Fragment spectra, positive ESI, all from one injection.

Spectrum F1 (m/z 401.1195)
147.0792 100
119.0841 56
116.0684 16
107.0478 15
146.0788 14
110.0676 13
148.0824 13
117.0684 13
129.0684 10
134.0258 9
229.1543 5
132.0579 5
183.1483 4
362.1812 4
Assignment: By mass alone: 146.0788 C6H12NO3+, 116.0684 C5H10NO2+. Retention 6.3 min.

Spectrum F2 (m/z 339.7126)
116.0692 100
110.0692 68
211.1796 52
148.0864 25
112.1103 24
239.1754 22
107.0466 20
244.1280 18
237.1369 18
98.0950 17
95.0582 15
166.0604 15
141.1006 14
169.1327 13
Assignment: By mass alone: 116.0692 C5H10NO2+, 112.1103 C7H14N+, 98.0950 C6H12N+. Retention 5.3 min.

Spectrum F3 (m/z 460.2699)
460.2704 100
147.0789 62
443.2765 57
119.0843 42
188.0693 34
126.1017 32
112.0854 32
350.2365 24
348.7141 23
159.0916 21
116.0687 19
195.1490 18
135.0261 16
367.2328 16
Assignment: By mass alone: 116.0687 C5H10NO2+. Retention 7.4 min.

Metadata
Species: Photorhabdus
Acquired on: impact
Preparation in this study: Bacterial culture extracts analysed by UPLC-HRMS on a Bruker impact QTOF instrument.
Project: Xenorhabdus Photorhabdus GoetheUni
Keywords: Xenorhabdus, Photorhabus
